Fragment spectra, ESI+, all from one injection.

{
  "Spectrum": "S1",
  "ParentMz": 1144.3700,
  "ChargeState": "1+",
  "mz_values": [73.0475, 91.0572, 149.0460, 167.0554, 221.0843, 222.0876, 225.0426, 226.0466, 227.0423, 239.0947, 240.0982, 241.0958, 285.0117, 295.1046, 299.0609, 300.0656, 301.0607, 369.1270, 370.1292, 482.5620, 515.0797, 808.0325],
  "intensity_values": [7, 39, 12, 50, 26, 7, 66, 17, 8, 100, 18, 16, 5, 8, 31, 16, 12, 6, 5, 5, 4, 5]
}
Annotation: Likely siloxane background ion. Estimated probability 0.95. Elutes at 398 s.

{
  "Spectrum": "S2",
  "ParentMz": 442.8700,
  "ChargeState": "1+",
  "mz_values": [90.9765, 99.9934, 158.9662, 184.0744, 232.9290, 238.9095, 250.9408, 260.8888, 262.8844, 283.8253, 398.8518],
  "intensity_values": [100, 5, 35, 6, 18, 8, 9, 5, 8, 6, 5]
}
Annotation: Likely salt cluster ion: C2H3N2O12F3PNa3K+. Estimated probability 0.86. Elutes at 462 s.

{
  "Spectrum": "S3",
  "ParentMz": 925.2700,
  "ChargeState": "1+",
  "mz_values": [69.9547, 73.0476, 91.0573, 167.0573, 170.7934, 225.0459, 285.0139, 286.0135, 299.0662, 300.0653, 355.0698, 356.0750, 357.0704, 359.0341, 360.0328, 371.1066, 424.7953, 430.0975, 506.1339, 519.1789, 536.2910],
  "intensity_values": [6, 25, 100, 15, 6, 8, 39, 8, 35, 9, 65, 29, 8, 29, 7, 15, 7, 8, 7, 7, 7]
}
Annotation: Likely siloxane background ion. Estimated probability 0.95. Elutes at 359 s.

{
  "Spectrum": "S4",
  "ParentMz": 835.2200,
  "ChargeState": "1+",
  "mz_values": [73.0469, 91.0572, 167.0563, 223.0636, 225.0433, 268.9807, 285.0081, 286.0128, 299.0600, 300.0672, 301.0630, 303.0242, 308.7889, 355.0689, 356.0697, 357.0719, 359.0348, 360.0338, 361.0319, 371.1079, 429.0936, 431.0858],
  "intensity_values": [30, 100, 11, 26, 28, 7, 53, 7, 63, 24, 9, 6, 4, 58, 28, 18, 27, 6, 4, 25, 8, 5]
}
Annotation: Likely siloxane background ion. Estimated probability 0.95. Elutes at 433 s.

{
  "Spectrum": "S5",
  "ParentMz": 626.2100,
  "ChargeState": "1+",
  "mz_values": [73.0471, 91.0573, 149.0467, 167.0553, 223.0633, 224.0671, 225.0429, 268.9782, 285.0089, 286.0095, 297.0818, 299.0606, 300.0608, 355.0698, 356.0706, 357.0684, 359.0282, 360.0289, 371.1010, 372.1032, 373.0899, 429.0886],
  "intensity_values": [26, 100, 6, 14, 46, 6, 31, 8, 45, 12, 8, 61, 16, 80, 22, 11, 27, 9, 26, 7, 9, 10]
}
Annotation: Likely siloxane background ion. Estimated probability 0.95. Elutes at 380 s.

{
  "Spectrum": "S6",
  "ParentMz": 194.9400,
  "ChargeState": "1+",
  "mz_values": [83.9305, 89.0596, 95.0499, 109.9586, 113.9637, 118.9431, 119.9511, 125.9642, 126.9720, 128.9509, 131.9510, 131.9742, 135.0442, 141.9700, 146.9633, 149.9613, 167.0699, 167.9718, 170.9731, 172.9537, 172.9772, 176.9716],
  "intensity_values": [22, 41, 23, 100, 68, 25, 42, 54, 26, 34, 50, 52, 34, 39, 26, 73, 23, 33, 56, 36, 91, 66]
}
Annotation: Not annotated. Elutes at 501 s.

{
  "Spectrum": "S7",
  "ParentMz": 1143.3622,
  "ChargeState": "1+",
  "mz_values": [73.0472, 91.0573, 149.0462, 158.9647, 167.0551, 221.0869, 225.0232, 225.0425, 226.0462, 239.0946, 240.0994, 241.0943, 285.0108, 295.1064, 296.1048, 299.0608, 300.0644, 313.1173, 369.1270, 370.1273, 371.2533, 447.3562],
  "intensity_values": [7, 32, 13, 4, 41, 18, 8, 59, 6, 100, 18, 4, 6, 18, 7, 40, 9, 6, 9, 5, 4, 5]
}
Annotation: Likely siloxane background ion. Estimated probability 0.95. Elutes at 432 s.

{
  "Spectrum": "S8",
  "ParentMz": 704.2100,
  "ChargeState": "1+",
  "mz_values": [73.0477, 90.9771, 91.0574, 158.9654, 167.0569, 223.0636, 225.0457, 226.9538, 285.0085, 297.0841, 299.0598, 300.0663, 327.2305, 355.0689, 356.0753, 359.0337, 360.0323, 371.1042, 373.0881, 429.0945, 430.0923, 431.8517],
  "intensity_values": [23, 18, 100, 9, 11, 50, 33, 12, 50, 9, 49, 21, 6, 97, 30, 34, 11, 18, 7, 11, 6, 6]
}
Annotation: Likely siloxane background ion. Estimated probability 0.95. Elutes at 374 s.

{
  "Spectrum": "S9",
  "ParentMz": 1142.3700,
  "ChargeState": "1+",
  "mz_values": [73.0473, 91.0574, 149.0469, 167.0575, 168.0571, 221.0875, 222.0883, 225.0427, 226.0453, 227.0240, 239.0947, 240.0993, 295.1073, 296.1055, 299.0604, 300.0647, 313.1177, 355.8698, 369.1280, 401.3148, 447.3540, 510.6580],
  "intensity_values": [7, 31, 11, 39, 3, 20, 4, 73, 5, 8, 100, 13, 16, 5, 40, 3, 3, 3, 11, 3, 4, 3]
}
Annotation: Likely siloxane background ion. Estimated probability 0.95. Elutes at 404 s.

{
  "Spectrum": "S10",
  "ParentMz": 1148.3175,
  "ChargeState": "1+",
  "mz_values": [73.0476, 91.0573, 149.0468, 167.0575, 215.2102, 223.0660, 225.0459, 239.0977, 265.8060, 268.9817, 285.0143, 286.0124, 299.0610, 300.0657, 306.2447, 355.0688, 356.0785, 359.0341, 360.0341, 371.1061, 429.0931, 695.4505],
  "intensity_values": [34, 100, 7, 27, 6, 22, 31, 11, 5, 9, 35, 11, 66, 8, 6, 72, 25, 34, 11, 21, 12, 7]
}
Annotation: Likely siloxane background ion. Estimated probability 0.95. Elutes at 450 s.

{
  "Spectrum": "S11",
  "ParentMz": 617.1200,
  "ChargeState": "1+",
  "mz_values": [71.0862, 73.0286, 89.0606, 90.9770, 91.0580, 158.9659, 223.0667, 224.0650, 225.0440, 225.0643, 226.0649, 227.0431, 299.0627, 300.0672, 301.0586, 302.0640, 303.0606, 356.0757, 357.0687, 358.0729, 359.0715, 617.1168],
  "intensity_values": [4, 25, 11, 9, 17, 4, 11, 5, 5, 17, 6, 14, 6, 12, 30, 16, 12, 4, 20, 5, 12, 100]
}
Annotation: Unassigned. Elutes at 365 s.

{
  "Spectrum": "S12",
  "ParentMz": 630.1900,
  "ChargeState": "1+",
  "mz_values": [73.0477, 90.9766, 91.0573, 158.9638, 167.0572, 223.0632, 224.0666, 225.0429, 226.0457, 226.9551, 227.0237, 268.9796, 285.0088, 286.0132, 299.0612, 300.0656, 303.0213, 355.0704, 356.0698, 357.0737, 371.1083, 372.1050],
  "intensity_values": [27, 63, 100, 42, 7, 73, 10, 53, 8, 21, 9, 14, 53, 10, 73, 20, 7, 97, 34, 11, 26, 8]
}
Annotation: Likely siloxane background ion. Estimated probability 0.95. Elutes at 359 s.

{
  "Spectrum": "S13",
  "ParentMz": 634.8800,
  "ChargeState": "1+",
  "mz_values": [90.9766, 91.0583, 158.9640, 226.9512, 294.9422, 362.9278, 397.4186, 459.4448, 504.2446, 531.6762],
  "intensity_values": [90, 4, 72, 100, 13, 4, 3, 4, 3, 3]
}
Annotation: Likely inorganic or metal-containing ion. Estimated probability 0.80. Elutes at 359 s.

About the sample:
Instrument: Q Exactive
Preparation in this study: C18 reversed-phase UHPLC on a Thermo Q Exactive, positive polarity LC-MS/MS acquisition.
Sample: run type: pooled QC; method: C18 RP-UHPLC, positive mode, Q Exactive
Data set: ONR HumanStudy
MassIVE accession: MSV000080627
